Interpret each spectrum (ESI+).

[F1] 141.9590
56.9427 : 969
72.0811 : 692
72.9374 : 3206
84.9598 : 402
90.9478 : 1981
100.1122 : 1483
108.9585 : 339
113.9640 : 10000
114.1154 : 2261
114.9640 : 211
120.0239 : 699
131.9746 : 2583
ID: Reads as inorganic or metal-containing ion. Estimated probability 0.80. tR 0.4 min.

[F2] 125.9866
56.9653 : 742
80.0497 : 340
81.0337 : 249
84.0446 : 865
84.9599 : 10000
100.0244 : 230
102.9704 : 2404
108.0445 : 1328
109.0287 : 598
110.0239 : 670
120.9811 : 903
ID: Likely calcium adduct ion: CaC3H4NO2+. Estimated probability 0.65. tR 0.4 min.

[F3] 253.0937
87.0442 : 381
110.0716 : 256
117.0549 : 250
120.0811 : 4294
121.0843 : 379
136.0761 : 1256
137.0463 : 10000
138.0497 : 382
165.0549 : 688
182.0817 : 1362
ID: Likely Deoxyinosine, O=c1[nH]cnc2c1ncn2C1CC(O)C(CO)O1 (C10H12N4O4, [M+H]+). Likely class: Purine nucleosides. Estimated probability 0.75. tR 0.4 min.
Ranked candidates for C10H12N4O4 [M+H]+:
- Deoxyinosine, O=c1[nH]cnc2c1ncn2C1CC(O)C(CO)O1, p=0.75
- something else, p=0.25

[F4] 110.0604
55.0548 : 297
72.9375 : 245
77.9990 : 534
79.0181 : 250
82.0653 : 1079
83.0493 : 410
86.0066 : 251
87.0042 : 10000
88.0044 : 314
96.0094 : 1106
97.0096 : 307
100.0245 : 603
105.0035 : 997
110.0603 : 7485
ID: Tentative composition C6H8NO+. A better scan would help confirm this. Much of the strong signal is not assigned to this ion. tR 0.4 min.

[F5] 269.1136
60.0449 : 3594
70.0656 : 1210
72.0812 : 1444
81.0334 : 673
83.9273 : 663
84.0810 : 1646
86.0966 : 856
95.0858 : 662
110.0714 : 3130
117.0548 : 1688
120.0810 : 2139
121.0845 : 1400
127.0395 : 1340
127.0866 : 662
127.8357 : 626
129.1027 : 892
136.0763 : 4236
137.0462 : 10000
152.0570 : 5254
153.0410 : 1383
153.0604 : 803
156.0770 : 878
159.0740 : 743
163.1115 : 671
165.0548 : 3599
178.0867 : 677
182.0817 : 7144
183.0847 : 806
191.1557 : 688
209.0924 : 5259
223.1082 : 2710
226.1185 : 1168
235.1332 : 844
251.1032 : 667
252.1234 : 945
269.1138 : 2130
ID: Composition C12H17N2O5+; not identified further. Likely class: Carboxylic acids and derivatives. Estimated probability 1.00. tR 0.4 min.

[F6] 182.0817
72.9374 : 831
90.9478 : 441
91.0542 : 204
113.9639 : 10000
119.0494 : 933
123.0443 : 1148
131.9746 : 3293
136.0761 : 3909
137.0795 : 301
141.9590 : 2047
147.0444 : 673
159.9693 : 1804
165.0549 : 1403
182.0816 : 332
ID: Composition C9H12NO3+; not identified further. Much of the strong signal is not assigned to this ion. tR 0.4 min.

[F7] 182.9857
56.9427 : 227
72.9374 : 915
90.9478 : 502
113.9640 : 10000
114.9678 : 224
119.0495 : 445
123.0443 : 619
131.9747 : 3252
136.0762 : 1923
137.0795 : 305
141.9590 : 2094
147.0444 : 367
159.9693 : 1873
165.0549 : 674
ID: Likely iron adduct ion: FeC5H7N2O2+. Estimated probability 0.77. tR 0.4 min.

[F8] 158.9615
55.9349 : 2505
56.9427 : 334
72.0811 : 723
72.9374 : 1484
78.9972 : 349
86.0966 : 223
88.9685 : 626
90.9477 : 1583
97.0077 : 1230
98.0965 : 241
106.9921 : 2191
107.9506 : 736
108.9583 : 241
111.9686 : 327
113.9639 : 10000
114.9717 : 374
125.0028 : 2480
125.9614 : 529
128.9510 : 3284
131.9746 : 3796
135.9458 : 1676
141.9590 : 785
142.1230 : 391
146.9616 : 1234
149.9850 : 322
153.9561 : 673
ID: Reads as inorganic or metal-containing ion. Estimated probability 0.80. tR 0.5 min.

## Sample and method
Species: Homo sapiens
Mass spectrometer: Q Exactive
Preparation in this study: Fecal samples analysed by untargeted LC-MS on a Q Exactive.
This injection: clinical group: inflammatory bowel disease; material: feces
Study: IBD Stool Samples Metabolomics
Accession: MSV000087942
